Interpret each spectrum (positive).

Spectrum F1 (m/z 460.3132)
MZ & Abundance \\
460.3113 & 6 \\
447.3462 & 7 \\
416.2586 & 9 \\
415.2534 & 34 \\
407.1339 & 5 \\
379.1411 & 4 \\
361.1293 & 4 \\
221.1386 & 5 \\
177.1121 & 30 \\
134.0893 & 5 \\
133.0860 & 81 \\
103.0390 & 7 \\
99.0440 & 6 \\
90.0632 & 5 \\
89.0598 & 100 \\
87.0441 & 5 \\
Tentatively PEG-10EO, CCOCCOCCOCCOCCOCCOCCOCCOCCOCCO (C20H42O10, [M+NH4]+). Class: Organooxygen compounds. It comes off at 3.8 min.
Possible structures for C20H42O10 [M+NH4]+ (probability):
PEG-10EO, CCOCCOCCOCCOCCOCCOCCOCCOCCOCCO (53%)
not listed (47%)
Peaks:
87.0441: C4H7O2+
89.0598: C4H9O2+
99.0440: C5H7O2+
103.0390: C4H7O3+
133.0860: C6H13O3+
177.1121: C8H17O4+
221.1386: C10H21O5+
415.2534: C18H39O10+ loss of C2H7N
460.3113: precursor

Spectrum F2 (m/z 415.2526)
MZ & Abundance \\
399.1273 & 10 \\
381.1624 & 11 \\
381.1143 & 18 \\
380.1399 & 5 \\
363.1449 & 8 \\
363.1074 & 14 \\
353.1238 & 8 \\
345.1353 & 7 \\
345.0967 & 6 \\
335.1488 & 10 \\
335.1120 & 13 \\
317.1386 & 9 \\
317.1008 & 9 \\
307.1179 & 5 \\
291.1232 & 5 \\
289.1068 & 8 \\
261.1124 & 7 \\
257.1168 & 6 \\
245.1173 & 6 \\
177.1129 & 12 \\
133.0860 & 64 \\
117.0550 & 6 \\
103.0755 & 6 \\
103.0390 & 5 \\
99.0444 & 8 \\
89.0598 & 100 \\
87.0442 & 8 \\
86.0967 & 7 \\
Likely Nonaethylene glycol, OCCOCCOCCOCCOCCOCCOCCOCCOCCO (C18H38O10, [M+H]+). Class: Organooxygen compounds. This scan alone may not settle the call. It comes off at 3.9 min.
Possible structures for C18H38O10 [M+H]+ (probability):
Nonaethylene glycol, OCCOCCOCCOCCOCCOCCOCCOCCOCCO (90%)
not listed (10%)
Peaks:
87.0442: C4H7O2+
89.0598: C4H9O2+ (piece *CCOCCO)
99.0444: C5H7O2+
103.0390: C4H7O3+
103.0755: C5H11O2+
117.0550: C5H9O3+
133.0860: C6H13O3+ (piece *CCOCCOCCO)
177.1129: C8H17O4+ (piece *CCOCCOCCOCCO)

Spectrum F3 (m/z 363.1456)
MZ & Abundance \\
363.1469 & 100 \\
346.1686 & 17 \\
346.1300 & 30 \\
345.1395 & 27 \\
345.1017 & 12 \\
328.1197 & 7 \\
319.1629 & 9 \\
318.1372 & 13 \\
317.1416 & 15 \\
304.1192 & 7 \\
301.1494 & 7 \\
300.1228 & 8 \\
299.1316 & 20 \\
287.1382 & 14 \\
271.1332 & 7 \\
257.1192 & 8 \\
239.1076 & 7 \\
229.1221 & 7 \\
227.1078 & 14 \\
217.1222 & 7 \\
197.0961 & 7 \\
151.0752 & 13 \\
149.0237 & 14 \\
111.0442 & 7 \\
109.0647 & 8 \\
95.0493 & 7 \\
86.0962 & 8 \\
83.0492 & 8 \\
Neutral losses: CH2O2 to 317.1416, CH2O2 + H2O to 299.1316. Low-mass fragments fit 86.0962 C5H12N+. It comes off at 3.9 min.

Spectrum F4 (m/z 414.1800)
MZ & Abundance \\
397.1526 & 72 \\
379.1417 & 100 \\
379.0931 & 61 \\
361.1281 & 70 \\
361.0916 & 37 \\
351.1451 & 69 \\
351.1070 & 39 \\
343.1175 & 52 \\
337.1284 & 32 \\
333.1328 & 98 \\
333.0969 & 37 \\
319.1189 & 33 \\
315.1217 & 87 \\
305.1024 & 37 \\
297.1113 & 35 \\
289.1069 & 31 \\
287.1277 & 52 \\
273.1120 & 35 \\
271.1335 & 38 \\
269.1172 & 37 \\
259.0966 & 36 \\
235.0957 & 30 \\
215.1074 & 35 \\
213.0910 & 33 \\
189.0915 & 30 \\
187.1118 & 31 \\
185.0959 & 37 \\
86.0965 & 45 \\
Reads as metal adduct ion. It comes off at 3.9 min.

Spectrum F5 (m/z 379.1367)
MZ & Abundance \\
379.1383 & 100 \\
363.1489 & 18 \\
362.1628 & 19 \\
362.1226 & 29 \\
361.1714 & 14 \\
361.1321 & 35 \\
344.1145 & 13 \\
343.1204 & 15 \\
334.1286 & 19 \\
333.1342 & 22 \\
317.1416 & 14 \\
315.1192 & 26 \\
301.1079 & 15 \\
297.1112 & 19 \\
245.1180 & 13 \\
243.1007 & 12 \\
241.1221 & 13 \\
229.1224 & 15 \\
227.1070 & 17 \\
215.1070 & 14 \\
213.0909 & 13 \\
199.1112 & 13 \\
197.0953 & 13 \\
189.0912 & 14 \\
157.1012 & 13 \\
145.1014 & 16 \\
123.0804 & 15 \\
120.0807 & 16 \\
Neutral losses: CH2O2 + H2O to 315.1192. Low-mass fragments fit 157.1012 C12H13+, 145.1014 C11H13+, 120.0807 C8H10N+. It comes off at 3.9 min.

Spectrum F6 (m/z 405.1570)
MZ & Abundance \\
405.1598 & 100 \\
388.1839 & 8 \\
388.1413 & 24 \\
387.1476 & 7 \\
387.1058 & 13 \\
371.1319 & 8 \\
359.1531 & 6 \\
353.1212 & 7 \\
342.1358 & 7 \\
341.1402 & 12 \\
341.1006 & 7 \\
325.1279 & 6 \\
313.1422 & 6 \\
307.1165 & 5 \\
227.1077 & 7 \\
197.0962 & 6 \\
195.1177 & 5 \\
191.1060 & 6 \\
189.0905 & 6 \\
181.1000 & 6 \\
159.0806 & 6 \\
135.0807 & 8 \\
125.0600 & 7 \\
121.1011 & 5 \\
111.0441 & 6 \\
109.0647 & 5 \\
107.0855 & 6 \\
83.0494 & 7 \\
Neutral losses: H2O to 387.1476, CH2O2 to 359.1531, CH2O2 + H2O to 341.1402. Low-mass fragments fit 121.1011 C9H13+, 107.0855 C8H11+. It comes off at 3.9 min.

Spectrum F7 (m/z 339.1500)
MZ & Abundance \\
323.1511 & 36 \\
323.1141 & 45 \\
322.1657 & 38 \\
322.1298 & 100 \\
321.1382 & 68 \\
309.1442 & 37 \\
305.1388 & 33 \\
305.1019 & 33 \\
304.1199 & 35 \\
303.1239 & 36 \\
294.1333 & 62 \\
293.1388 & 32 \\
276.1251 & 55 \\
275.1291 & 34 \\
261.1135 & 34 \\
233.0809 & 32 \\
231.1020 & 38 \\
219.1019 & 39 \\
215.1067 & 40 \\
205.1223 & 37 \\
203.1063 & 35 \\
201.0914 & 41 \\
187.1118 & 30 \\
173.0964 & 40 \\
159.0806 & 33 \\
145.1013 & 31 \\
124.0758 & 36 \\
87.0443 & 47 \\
Reads as calcium adduct ion (CaC13H31O5S+). It comes off at 3.9 min.

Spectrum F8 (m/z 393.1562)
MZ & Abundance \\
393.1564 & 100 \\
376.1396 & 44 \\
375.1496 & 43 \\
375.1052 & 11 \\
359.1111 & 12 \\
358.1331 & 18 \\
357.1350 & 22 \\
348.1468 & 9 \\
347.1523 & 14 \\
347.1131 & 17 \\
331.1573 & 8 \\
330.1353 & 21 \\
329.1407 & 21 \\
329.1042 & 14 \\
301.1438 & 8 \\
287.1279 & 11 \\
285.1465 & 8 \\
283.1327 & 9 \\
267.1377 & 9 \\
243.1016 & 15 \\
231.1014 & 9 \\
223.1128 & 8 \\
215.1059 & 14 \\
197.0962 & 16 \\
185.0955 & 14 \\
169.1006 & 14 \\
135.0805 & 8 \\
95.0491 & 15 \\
Ion formula probably C20H25O8+. This scan alone may not settle the call. It comes off at 3.9 min.
Peaks:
95.0491: C6H7O+
135.0805: C9H11O+
169.1006: C13H13+
185.0955: C13H13O+
197.0962: C14H13O+ loss of C6H12O7
215.1059: C14H15O2+ loss of C6H10O6
223.1128: C16H15O+ loss of C4H10O7
231.1014: C14H15O3+ loss of C6H10O5
243.1016: C15H15O3+ loss of C5H10O5
267.1377: C18H19O2+ loss of C2H6O6
283.1327: C18H19O3+ loss of C2H6O5
287.1279: C17H19O4+ loss of C3H6O4
301.1438: C18H21O4+ loss of C2H4O4
329.1042: C18H17O6+ loss of C2H8O2
329.1407: C19H21O5+ loss of CH2O2 + H2O
347.1131: C18H19O7+ loss of C2H6O
357.1350: C20H21O6+ loss of 2 H2O
359.1111: C19H19O7+ loss of CH6O
393.1564: precursor

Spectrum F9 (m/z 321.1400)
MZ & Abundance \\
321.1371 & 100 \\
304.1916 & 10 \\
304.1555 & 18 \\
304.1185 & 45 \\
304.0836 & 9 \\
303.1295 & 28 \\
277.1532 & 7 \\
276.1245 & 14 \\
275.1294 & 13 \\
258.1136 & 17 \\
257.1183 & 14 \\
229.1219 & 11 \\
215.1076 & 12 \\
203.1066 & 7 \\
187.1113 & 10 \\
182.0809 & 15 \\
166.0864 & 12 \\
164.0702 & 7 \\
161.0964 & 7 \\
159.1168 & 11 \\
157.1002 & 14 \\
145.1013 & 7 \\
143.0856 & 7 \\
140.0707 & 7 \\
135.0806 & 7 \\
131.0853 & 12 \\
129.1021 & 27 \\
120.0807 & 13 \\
Neutral losses: H2O to 303.1295. Low-mass fragments fit 143.0856 C11H11+, 131.0853 C10H11+, 120.0807 C8H10N+. It comes off at 4.0 min.

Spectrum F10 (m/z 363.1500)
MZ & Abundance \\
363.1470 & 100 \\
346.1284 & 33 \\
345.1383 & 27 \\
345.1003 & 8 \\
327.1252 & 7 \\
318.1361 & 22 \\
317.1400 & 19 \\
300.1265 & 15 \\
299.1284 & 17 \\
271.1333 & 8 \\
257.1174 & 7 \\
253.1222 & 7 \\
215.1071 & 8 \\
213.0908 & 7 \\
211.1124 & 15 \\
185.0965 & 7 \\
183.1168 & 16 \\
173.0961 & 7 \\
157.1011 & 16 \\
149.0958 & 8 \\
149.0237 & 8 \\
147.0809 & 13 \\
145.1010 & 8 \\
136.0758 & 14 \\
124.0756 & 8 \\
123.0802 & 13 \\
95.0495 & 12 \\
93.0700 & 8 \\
Neutral losses: H2O to 345.1383. Low-mass fragments fit 157.1011 C12H13+, 145.1010 C11H13+, 93.0700 C7H9+. It comes off at 4.0 min.

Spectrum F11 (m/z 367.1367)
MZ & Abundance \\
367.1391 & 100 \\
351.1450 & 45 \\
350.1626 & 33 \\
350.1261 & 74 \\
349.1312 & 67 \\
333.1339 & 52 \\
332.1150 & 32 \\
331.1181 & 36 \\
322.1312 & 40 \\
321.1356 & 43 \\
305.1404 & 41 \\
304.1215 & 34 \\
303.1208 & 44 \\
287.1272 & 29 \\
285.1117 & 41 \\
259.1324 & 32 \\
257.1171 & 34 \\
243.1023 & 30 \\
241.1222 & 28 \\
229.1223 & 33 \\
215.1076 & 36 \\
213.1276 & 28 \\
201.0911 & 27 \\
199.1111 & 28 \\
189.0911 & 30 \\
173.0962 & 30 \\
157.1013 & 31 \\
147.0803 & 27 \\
Likely formula C18H22O8 ([M+H]+, ion C18H23O8+). This scan alone may not settle the call. It comes off at 4.0 min.
Peaks:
147.0803: C10H11O+
157.1013: C12H13+
173.0962: C12H13O+ loss of C6H10O7
189.0911: C12H13O2+ loss of C6H10O6
199.1111: C14H15O+ loss of C4H8O7
201.0911: C13H13O2+ loss of C5H10O6
213.1276: C15H17O+ loss of C3H6O7
215.1076: C14H15O2+ loss of C4H8O6
229.1223: C15H17O2+ loss of C3H6O6
241.1222: C16H17O2+ loss of C2H6O6
243.1023: C15H15O3+ loss of C3H8O5
257.1171: C16H17O3+ loss of C2H6O5
259.1324: C16H19O3+ loss of C2H4O5
285.1117: C17H17O4+ loss of CH6O4
287.1272: C17H19O4+ loss of CH4O4
303.1208: C17H19O5+ loss of CH2O2 + H2O
305.1404: C17H21O5+ loss of CH2O3
321.1356: C17H21O6+ loss of CH2O2
331.1181: C18H19O6+ loss of 2 H2O
367.1391: precursor

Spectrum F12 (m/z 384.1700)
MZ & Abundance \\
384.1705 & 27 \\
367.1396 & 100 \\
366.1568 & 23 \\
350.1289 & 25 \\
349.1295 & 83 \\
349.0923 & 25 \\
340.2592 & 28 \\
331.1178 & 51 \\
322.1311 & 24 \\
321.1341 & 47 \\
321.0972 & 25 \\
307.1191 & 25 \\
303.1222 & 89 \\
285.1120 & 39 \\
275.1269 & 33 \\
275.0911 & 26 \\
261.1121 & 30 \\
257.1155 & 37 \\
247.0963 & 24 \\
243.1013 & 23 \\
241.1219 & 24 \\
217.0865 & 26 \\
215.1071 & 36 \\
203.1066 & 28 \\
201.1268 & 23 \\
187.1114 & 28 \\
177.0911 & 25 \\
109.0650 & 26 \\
Reads as calcium adduct ion (CaC18H29N2O3Na+). It comes off at 4.0 min.

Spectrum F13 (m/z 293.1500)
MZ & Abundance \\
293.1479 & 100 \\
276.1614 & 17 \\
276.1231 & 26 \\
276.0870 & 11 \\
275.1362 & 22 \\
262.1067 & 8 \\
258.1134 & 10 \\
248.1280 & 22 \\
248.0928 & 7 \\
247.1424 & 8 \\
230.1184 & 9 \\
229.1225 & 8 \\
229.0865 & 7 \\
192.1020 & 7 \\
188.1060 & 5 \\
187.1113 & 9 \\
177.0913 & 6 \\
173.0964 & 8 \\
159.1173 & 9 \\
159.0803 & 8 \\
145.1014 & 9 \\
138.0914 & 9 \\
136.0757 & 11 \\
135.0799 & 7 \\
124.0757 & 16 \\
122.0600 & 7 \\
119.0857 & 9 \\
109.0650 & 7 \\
Likely formula C15H20N2O4 ([M+H]+, ion C15H21N2O4+). It comes off at 4.0 min.
Possible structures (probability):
Fusarochromanone, CC1(C)CC(=O)c2c(ccc(C(=O)CC(N)CO)c2N)O1 as [M+H]+ (21%)
Bripiodionen, CC(C)C1OC(=C2C(=O)C(CC(N)=O)N=C2O)C=CC1C as [M+H]+ (9%)
Ribaline, Cn1c2c(c(=O)c3cc(O)ccc31)CC(C(C)(C)O)O2 as [M+NH4]+ (3%)
not listed (67%)
Peaks:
109.0650: C7H9O+ loss of C8H12N2O3
119.0857: C9H11+ loss of C6H10N2O4
122.0600: C7H8NO+ loss of C8H13NO3
124.0757: C7H10NO+ loss of C8H11NO3
135.0799: C9H11O+ loss of C6H10N2O3
136.0757: C8H10NO+ loss of C7H11NO3
138.0914: C8H12NO+ loss of C7H9NO3
145.1014: C11H13+ loss of C4H8N2O4
159.0803: C11H11O+ loss of C4H10N2O3
159.1173: C12H15+ loss of C3H6N2O4
173.0964: C12H13O+ loss of C3H8N2O3
177.0913: C11H13O2+ loss of C4H8N2O2
187.1113: C13H15O+ loss of C2H6N2O3
188.1060: C12H14NO+ loss of C3H7NO3
192.1020: C11H14NO2+ loss of C4H7NO2
229.0865: C14H13O3+ loss of CH8N2O
230.1184: C14H16NO2+ loss of CH5NO2
248.0928: C13H14NO4+ loss of C2H7N
248.1280: C14H18NO3+ loss of CH3NO
258.1134: C15H16NO3+ loss of H2O + NH3
262.1067: C14H16NO4+ loss of CH5N
276.1231: C15H18NO4+ loss of NH3
293.1479: precursor

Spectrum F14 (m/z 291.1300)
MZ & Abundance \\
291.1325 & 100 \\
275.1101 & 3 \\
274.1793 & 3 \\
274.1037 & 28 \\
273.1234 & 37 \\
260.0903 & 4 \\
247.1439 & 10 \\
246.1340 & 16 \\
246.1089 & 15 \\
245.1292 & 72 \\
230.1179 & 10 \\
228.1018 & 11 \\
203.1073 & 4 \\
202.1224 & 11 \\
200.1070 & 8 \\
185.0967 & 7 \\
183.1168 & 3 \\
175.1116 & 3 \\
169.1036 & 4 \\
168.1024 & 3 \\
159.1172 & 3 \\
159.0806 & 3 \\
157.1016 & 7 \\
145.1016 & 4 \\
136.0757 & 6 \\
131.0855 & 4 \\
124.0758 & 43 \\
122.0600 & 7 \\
Neutral losses: NH3 to 274.1037, CH3NO to 246.1089. Low-mass fragments fit 131.0855 C10H11+. It comes off at 4.0 min.

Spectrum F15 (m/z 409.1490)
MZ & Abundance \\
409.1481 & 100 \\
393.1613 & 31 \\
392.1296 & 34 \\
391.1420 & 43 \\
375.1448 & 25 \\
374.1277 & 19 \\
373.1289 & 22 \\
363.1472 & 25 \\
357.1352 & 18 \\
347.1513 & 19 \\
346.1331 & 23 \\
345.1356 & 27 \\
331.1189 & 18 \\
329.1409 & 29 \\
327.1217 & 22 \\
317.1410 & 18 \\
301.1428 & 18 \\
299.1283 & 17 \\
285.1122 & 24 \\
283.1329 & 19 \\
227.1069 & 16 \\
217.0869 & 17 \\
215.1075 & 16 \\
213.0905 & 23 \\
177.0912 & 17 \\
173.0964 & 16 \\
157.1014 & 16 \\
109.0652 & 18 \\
Likely formula C20H24O9 ([M+H]+, ion C20H25O9+). This scan alone may not settle the call. It comes off at 4.0 min.
Peaks:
109.0652: C7H9O+
157.1014: C12H13+
173.0964: C12H13O+
177.0912: C11H13O2+
213.0905: C14H13O2+ loss of C6H12O7
215.1075: C14H15O2+ loss of C6H10O7
217.0869: C13H13O3+ loss of C7H12O6
227.1069: C15H15O2+ loss of C5H10O7
283.1329: C18H19O3+ loss of C2H6O6
285.1122: C17H17O4+ loss of C3H8O5
299.1283: C18H19O4+ loss of C2H6O5
301.1428: C18H21O4+ loss of C2H4O5
327.1217: C19H19O5+ loss of CH6O4
329.1409: C19H21O5+ loss of CH4O4
331.1189: C18H19O6+ loss of C2H6O3
345.1356: C19H21O6+ loss of CH2O2 + H2O
347.1513: C19H23O6+ loss of CH2O3
373.1289: C20H21O7+ loss of 2 H2O
409.1481: precursor

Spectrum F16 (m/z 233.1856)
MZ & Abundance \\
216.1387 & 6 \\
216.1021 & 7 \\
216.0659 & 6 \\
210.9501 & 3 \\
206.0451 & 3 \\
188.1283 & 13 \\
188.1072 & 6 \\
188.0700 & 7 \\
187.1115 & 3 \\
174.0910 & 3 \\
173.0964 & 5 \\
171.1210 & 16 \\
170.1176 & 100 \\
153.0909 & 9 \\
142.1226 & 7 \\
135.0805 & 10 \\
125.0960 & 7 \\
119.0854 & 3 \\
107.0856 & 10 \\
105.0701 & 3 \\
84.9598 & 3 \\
Likely formula C11H21NO3 ([M+NH4]+, ion C11H25N2O3+). It comes off at 4.0 min.
Possible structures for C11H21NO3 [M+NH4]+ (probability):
ethyl 9-amino-9-oxononanoate, CCOC(=O)CCCCCCCC(N)=O (41%)
CN(C)C(=O)CCCCCCCC(=O)O (in silico) (3%)
not listed (56%)
Peaks:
107.0856: C8H11+ loss of C3H14N2O3
125.0960: C8H13O+ loss of C3H12N2O2
142.1226: C8H16NO+ loss of C3H9NO2
170.1176: C9H16NO2+ loss of C2H9NO
188.1283: C9H18NO3+ loss of C2H7N

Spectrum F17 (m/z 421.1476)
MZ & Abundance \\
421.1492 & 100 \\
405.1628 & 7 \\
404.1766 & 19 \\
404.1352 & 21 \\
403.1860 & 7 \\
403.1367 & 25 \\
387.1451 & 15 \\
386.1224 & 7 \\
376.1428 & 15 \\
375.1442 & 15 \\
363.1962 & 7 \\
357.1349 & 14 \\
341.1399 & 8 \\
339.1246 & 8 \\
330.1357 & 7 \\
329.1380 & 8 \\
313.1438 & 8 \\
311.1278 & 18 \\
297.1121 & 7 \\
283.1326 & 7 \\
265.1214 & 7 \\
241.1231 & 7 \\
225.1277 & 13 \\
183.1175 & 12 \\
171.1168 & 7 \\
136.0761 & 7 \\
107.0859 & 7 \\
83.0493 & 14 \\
Ion formula probably C21H25O9+. It comes off at 4.1 min.
Peaks:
83.0493: C5H7O+
107.0859: C8H11+
171.1168: C13H15+
183.1175: C14H15+
225.1277: C16H17O+ loss of C5H8O8
241.1231: C16H17O2+ loss of C5H8O7
265.1214: C18H17O2+ loss of C3H8O7
283.1326: C18H19O3+ loss of C3H6O6
297.1121: C18H17O4+ loss of C3H8O5
311.1278: C19H19O4+ loss of C2H6O5
313.1438: C19H21O4+ loss of C2H4O5
329.1380: C19H21O5+ loss of C2H4O4
339.1246: C20H19O5+ loss of CH6O4
341.1399: C20H21O5+ loss of CH4O4
357.1349: C20H21O6+ loss of CH2O2 + H2O
375.1442: C20H23O7+ loss of CH2O2
403.1367: C21H23O8+ loss of H2O
421.1492: precursor

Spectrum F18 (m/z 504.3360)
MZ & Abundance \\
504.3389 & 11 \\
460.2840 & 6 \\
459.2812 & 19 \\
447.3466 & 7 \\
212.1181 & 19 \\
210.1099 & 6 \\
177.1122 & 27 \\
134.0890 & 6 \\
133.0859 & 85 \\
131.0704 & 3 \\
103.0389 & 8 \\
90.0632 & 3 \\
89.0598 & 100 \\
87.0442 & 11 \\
Tentatively CCOCCOCCOCCOCCOCCOCCOCCOCCOCCOCCO (C22H46O11, [M+NH4]+). Class: Organooxygen compounds. It comes off at 4.1 min.
Possible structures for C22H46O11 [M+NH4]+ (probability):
CCOCCOCCOCCOCCOCCOCCOCCOCCOCCOCCO (61%)
OCCOCCOCCOCCOCCCCOCCOCCOCCOCCOCCO (3%)
not listed (36%)
Peaks:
87.0442: C4H7O2+
89.0598: C4H9O2+
103.0389: C4H7O3+
133.0859: C6H13O3+
177.1122: C8H17O4+
459.2812: C20H43O11+ loss of C2H7N
504.3389: precursor

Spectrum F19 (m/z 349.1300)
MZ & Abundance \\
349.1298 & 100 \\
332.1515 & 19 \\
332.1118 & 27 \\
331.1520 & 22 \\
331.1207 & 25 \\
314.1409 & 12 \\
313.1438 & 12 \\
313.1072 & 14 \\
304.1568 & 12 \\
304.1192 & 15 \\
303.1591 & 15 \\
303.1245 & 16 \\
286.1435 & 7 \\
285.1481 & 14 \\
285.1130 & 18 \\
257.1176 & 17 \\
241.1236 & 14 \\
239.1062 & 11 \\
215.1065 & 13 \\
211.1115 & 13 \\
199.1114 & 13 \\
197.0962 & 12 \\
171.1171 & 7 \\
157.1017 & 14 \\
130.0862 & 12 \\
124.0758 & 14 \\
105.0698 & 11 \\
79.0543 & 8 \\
Ion formula probably C18H21O7+. This scan alone may not settle the call. It comes off at 4.1 min.
Peaks:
79.0543: C6H7+
105.0698: C8H9+
157.1017: C12H13+ loss of C6H8O7
171.1171: C13H15+ loss of C5H6O7
197.0962: C14H13O+ loss of C4H8O6
199.1114: C14H15O+ loss of C4H6O6
211.1115: C15H15O+ loss of C3H6O6
215.1065: C14H15O2+ loss of C4H6O5
239.1062: C16H15O2+ loss of C2H6O5
241.1236: C16H17O2+ loss of C2H4O5
257.1176: C16H17O3+ loss of C2H4O4
285.1130: C17H17O4+ loss of CH2O2 + H2O
303.1245: C17H19O5+ loss of CH2O2
313.1072: C18H17O5+ loss of 2 H2O
349.1298: precursor

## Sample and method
Source given for the study: environmental samples
Instrument: Q Exactive
Preparation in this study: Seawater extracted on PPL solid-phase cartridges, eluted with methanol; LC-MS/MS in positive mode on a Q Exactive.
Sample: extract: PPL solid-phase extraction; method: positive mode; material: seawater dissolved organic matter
Title: Marine DOM Hawaii K-Bay Survey
Accession: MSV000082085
